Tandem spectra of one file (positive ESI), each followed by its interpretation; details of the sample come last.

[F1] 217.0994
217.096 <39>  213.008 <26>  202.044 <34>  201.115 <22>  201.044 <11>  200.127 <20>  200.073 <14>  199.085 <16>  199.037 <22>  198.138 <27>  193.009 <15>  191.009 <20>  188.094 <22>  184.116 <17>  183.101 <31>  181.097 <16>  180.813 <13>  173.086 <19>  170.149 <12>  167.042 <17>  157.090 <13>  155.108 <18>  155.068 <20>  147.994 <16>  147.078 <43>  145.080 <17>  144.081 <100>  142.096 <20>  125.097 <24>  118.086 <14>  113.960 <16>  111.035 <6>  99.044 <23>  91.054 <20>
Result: Mass differences fit NH3 to 200.073. By mass alone: 125.097 C8H13O+, 118.086 C5H12NO2+, 91.054 C7H7+. Commonly read as 91.054 (benzyl or tropylium), though other structures fit. Formula: undetermined. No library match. RT = 2.2 min

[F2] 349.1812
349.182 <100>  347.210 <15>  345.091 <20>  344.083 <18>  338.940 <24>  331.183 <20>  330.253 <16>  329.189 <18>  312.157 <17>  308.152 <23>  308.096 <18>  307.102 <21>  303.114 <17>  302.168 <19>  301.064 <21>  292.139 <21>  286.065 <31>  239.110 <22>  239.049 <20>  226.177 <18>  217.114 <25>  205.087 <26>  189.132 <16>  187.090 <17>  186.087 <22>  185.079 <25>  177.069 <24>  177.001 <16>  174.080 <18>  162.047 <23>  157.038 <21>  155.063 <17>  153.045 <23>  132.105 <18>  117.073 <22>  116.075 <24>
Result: Ion formula probably C14H30NaO8+. This ion alone may not settle the call. Some main peaks are unassigned, so the spectrum may be mixed. RT = 2.2 min

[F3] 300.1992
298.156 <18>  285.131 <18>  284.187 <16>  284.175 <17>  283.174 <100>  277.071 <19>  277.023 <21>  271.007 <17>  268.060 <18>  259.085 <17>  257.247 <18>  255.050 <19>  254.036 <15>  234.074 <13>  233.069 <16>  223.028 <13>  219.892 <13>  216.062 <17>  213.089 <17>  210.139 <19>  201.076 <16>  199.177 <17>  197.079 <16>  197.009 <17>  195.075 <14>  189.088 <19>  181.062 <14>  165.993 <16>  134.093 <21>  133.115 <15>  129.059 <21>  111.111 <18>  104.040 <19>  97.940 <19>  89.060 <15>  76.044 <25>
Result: Ion formula probably C12H30NO7+. This scan alone may not settle the call. Some main peaks are unassigned, so the spectrum may be mixed. RT = 2.2 min

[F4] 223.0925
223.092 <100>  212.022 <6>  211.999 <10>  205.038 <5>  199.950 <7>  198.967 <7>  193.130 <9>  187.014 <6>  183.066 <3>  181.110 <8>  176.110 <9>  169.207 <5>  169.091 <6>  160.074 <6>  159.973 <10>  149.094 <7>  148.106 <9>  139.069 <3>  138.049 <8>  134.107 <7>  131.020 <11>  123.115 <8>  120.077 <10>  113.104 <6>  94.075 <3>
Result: Ion formula probably C10H16NaO4+. This ion alone may not settle the call. RT = 2.2 min

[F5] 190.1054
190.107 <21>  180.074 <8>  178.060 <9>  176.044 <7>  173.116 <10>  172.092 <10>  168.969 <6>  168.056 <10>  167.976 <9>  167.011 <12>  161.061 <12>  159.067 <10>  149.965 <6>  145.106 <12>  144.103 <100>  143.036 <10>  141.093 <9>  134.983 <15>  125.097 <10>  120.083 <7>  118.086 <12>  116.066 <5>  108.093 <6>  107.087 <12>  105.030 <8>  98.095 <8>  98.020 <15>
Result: Ion formula C8H16NO4+; adduct and structure open. This scan alone may not settle the call. RT = 2.2 min

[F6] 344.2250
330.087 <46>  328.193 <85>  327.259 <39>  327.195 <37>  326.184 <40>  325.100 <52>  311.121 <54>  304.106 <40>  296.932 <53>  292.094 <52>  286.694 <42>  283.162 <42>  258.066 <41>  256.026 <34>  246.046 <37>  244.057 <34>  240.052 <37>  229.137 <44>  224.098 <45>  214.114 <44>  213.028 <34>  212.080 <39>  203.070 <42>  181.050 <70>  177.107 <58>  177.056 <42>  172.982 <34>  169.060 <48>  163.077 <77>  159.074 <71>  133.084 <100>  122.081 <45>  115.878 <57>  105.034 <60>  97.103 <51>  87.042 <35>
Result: Ion formula probably C14H34NO8+. This scan alone may not settle the call. Some main peaks are unassigned, so the spectrum may be mixed. RT = 2.2 min

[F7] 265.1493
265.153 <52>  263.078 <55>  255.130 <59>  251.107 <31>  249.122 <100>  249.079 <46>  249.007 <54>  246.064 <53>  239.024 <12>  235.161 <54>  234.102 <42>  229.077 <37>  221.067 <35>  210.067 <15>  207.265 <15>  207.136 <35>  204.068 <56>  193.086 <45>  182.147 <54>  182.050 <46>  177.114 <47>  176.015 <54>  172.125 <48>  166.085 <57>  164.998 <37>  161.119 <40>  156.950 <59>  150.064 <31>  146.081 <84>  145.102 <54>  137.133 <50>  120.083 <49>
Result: By mass alone: 146.081 C6H12NO3+, 145.102 C11H13+. Formula: undetermined. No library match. RT = 2.3 min

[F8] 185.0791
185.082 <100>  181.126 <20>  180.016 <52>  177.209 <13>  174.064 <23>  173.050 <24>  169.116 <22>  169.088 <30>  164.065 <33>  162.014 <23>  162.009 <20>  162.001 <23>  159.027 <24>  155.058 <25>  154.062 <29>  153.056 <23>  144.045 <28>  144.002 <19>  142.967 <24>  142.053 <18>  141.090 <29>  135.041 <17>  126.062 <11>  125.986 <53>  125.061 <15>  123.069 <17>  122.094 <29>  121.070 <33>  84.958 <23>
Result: Ion formula C9H13O4+; adduct and structure open. This scan alone may not settle the call. Some main peaks are unassigned, so the spectrum may be mixed. RT = 2.3 min

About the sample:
Organism: Homo sapiens
Mass spectrometer: maXis
Method: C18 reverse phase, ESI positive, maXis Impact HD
Extract: ethanol-water (1:1)
Clinical group: healthy
Material: skin swab, ring finger
Title: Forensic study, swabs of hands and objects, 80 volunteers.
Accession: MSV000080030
